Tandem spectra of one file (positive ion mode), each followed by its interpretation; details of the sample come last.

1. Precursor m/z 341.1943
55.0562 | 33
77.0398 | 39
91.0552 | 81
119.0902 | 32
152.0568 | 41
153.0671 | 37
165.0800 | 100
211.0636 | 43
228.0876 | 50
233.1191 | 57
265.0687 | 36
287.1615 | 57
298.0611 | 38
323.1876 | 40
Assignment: By mass alone: 91.0552 C7H7+, 77.0398 C6H5+. tR 1052 s.

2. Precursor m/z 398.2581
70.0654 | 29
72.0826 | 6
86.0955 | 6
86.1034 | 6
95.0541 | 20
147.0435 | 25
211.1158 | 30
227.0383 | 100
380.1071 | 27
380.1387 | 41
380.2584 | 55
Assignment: By mass alone: 86.0955 C5H12N+, 70.0654 C4H8N+. tR 1044 s.

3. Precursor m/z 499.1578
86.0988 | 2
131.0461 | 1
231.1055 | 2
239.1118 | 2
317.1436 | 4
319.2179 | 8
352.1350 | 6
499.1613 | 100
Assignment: Ranked ion formulas (unconfirmed): C23H29N2NaO7P+ (88% of fragment height). tR 1050 s.

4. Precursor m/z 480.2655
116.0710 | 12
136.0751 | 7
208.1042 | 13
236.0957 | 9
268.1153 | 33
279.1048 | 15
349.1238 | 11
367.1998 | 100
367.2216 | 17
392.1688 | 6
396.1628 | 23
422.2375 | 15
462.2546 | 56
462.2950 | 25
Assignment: Neutral losses: H2O to 462.2546. By mass alone: 116.0710 C5H10NO2+. tR 1037 s.

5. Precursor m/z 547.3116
105.0669 | 12 [C3H9N2O2+]
116.0663 | 29
178.0699 | 15
178.0838 | 100
229.1513 | 18
261.1335 | 19
277.1111 | 6
291.1580 | 13
291.1729 | 89
305.1278 | 13 [C16H19NO5+•]
319.1432 | 7
319.1647 | 41 [C17H23N2O4+]
415.1586 | 8
Assignment: Likely formula C28H42N4O7 ([M+H]+, ion C28H43N4O7+). tR 1036 s.

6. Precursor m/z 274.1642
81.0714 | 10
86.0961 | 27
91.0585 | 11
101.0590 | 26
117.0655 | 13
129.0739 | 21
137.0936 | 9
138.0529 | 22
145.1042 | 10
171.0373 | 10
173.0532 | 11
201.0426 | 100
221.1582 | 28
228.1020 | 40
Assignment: By mass alone: 86.0961 C5H12N+. tR 1023 s.

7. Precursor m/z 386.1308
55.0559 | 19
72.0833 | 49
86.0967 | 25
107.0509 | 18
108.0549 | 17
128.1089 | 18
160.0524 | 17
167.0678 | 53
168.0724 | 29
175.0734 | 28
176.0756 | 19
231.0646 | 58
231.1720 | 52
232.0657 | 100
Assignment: By mass alone: 86.0967 C5H12N+. tR 1040 s.

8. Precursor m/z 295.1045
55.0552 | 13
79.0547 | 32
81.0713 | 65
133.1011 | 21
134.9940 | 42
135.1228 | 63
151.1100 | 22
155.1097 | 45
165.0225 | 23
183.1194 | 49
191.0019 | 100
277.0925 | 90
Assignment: By mass alone: 133.1011 C10H13+, 79.0547 C6H7+, 55.0552 C4H7+. tR 1053 s.

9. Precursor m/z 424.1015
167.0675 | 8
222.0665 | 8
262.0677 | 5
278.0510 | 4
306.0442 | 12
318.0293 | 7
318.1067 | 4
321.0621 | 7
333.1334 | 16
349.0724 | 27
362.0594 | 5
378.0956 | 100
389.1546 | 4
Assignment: Neutral losses: CH2O2 to 378.0956, C2H5NO2 to 349.0724. tR 1008 s.

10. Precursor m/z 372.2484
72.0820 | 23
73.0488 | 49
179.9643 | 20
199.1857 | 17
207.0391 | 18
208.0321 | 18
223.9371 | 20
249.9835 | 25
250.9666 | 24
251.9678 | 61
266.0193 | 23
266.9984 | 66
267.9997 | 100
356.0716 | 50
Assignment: By mass alone: 72.0820 C4H10N+. tR 1017 s.

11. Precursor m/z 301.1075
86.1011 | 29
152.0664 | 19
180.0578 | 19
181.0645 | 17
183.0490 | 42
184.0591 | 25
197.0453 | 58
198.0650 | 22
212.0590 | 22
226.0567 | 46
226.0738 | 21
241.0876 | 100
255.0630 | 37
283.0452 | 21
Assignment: Likely formula C17H16O5 ([M+H]+, ion C17H17O5+). tR 1018 s.

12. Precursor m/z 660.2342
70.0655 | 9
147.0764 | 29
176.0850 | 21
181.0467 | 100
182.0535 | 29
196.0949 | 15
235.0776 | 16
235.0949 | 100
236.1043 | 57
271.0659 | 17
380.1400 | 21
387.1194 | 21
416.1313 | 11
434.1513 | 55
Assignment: Ion formula probably C33H39O14+. The selected precursor is its M+1 isotope peak. tR 1012 s.

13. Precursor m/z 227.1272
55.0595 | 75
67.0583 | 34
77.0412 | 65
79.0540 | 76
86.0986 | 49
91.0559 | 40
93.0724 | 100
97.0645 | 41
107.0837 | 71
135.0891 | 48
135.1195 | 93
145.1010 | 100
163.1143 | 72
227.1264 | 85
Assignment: Ion formula probably C12H19O4+. Much of the strong signal is not assigned to this ion. tR 1006 s.

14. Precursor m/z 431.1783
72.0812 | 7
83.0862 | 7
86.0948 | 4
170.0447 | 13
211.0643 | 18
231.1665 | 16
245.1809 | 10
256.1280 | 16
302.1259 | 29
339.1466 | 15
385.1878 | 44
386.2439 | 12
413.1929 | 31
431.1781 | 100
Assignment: By mass alone: 83.0862 C6H11+, 72.0812 C4H10N+. tR 1018 s.

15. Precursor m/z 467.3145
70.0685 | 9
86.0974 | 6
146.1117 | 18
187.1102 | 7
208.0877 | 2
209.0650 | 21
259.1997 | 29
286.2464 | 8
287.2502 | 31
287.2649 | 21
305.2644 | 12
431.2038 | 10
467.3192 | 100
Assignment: Neutral losses: C6H10O5 to 305.2644, C6H12O6 to 287.2502. By mass alone: 86.0974 C5H12N+. tR 1036 s.

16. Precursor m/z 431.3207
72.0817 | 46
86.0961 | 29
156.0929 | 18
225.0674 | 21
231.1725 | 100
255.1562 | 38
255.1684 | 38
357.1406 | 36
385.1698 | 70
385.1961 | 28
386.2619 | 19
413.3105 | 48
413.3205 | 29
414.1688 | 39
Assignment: Neutral losses: H2O to 413.3105. By mass alone: 86.0961 C5H12N+, 72.0817 C4H10N+. tR 1014 s.

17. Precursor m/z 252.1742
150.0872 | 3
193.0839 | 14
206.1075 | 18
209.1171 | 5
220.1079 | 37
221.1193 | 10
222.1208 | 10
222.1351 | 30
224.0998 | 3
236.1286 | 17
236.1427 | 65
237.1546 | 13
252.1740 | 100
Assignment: Ion formula probably C18H22N+. tR 1029 s.

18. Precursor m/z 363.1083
151.0735 | 4
153.0550 | 16 [C8H9O3+]
181.0487 | 100 [C9H9O4+]
184.0726 | 5
217.0558 | 5
222.1445 | 5
292.1829 | 4
292.1962 | 31
Assignment: Ion formula probably C18H19O8+. tR 1031 s.

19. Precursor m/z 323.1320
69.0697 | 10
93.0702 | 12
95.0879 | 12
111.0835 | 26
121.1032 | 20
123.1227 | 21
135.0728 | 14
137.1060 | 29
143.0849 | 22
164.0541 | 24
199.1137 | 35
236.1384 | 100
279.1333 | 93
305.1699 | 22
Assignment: By mass alone: 93.0702 C7H9+, 69.0697 C5H9+. tR 1012 s.

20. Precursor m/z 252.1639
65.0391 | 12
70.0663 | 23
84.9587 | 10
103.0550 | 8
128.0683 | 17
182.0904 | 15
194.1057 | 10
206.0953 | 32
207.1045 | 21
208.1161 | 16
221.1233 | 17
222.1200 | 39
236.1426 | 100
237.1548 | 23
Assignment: Neutral losses: CH5N to 221.1233. tR 1015 s.

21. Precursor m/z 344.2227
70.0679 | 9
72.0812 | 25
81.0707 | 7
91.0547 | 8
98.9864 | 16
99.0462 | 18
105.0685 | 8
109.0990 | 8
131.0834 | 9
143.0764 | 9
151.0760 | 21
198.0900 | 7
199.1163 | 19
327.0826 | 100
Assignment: By mass alone: 91.0547 C7H7+, 81.0707 C6H9+, 72.0812 C4H10N+. tR 1038 s.

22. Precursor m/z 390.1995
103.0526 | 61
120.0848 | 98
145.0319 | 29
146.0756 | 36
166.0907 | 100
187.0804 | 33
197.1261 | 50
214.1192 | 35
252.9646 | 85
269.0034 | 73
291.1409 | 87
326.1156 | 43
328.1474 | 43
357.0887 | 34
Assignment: No confident match or formula. tR 1009 s.

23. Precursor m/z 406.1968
86.0992 | 17
91.0553 | 29 [C7H7+]
116.0679 | 96
151.0467 | 53
162.1247 | 16 [C6H16N3O2+]
175.0631 | 8
175.0733 | 24 [C9H9N3O+•]
176.1431 | 25 [C12H18N+]
177.0883 | 25 [C6H13N2O4+]
186.0656 | 25 [C10H8N3O+]
263.1420 | 100
263.1604 | 30 [C11H23N2O5+]
335.2051 | 23
388.1878 | 36 [C20H26N3O5+ loss of H2O]
Assignment: Ion formula probably C20H28N3O6+. tR 1020 s.

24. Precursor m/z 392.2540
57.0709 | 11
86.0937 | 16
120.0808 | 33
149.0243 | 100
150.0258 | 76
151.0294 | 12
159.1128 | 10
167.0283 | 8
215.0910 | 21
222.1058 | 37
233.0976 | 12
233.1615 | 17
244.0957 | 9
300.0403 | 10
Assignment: By mass alone: 120.0808 C8H10N+, 57.0709 C4H9+. tR 1028 s.

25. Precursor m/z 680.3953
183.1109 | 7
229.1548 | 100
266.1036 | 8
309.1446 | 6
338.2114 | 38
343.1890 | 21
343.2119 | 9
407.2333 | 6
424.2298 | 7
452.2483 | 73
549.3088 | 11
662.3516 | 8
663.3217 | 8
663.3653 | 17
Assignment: No annotation. tR 1020 s.

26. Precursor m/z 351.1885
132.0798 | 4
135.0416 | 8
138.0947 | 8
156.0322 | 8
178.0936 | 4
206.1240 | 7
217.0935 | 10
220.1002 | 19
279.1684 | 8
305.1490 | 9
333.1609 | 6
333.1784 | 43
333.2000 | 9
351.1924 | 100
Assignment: Neutral losses: H2O to 333.1784, C2H6O to 305.1490. tR 1012 s.

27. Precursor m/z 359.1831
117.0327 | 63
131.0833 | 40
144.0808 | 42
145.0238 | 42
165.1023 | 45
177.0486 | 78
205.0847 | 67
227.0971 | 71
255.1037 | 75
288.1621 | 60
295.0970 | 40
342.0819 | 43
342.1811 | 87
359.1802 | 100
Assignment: By mass alone: 144.0808 C10H10N+. tR 1051 s.

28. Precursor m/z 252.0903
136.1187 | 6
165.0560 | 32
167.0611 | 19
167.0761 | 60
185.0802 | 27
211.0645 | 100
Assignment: Ranked ion formulas (unconfirmed): C9H18NO5S+ (88% of fragment height). tR 1054 s.

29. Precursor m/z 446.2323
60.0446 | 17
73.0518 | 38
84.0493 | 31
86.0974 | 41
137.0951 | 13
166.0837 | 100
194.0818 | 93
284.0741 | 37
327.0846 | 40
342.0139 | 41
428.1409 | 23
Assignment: Ion formula probably C28H32NO4+. tR 1036 s.

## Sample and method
Source given for the study: vinegar
Acquired on: Agilent 5977B,  TripleTOF5600
Material: commercial vinegar
Dataset: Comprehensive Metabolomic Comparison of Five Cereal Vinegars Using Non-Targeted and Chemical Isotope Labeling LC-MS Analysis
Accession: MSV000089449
